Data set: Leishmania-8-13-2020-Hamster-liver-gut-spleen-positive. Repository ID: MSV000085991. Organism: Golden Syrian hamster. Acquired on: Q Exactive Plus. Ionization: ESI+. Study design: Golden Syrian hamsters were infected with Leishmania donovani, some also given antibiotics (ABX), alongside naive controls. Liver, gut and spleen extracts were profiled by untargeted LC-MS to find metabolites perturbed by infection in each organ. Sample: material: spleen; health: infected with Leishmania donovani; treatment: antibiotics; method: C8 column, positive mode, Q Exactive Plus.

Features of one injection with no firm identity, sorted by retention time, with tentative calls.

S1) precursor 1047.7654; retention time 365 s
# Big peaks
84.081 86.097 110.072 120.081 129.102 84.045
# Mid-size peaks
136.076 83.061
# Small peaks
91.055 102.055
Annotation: Fragments with one fitting formula: 120.081 C8H10N+, 110.072 C5H8N3+, 102.055 C4H8NO2+, 91.055 C7H7+, 86.097 C5H12N+, 84.081 C5H10N+, 84.045 C4H6NO+, 83.061 C4H7N2+. Possible markers: 120.081 (phenylalanine immonium), 110.072 (histidine immonium), 86.097 (leucine or isoleucine immonium). No confident formula. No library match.

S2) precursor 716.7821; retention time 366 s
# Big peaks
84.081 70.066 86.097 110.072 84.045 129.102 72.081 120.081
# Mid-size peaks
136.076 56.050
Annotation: Fragments with one fitting formula: 120.081 C8H10N+, 110.072 C5H8N3+, 86.097 C5H12N+, 84.081 C5H10N+, 84.045 C4H6NO+, 72.081 C4H10N+, 70.066 C4H8N+, 56.050 C3H6N+. Possible markers: 120.081 (phenylalanine immonium), 110.072 (histidine immonium), 86.097 (leucine or isoleucine immonium). No confident formula. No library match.

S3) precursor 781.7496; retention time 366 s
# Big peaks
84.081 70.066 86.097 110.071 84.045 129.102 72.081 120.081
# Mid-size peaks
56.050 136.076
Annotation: Fragments with one fitting formula: 120.081 C8H10N+, 110.071 C5H8N3+, 86.097 C5H12N+, 84.081 C5H10N+, 84.045 C4H6NO+, 72.081 C4H10N+, 70.066 C4H8N+, 56.050 C3H6N+. Possible markers: 120.081 (phenylalanine immonium), 110.071 (histidine immonium), 86.097 (leucine or isoleucine immonium). No confident formula. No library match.

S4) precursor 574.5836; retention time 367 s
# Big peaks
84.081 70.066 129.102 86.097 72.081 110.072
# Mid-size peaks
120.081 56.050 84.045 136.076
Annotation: Fragments with one fitting formula: 120.081 C8H10N+, 110.072 C5H8N3+, 86.097 C5H12N+, 84.081 C5H10N+, 84.045 C4H6NO+, 72.081 C4H10N+, 70.066 C4H8N+, 56.050 C3H6N+. Possible markers: 120.081 (phenylalanine immonium), 110.072 (histidine immonium), 86.097 (leucine or isoleucine immonium). No confident formula. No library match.

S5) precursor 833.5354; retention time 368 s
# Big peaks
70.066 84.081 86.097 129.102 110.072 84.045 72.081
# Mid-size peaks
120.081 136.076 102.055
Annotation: Fragments with one fitting formula: 120.081 C8H10N+, 110.072 C5H8N3+, 102.055 C4H8NO2+, 86.097 C5H12N+, 84.081 C5H10N+, 84.045 C4H6NO+, 72.081 C4H10N+, 70.066 C4H8N+. Possible markers: 120.081 (phenylalanine immonium), 110.072 (histidine immonium), 86.097 (leucine or isoleucine immonium). No confident formula. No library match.

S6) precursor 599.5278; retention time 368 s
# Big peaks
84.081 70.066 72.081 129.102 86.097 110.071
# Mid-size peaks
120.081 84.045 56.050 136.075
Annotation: Fragments with one fitting formula: 120.081 C8H10N+, 110.071 C5H8N3+, 86.097 C5H12N+, 84.081 C5H10N+, 84.045 C4H6NO+, 72.081 C4H10N+, 70.066 C4H8N+, 56.050 C3H6N+. Possible markers: 120.081 (phenylalanine immonium), 110.071 (histidine immonium), 86.097 (leucine or isoleucine immonium). No confident formula. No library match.

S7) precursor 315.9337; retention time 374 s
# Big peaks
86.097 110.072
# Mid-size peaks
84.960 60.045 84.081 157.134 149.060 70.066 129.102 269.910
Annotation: Fragments with one fitting formula: 110.072 C5H8N3+, 86.097 C5H12N+, 84.081 C5H10N+, 70.066 C4H8N+, 60.045 C2H6NO+. Possible markers: 110.072 (histidine immonium), 86.097 (leucine or isoleucine immonium), 84.081 (lysine or pipecolate immonium). No confident formula. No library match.

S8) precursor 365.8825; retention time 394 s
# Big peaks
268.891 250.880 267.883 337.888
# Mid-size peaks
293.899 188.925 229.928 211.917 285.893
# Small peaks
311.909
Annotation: Likely inorganic or metal-containing ion. Confidence 0.80.

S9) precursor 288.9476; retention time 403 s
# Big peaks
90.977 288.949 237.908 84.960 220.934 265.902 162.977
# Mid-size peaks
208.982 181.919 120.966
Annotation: Composition C3H8NaO10P2+; not identified further. Much of the strong signal is not assigned to this ion.
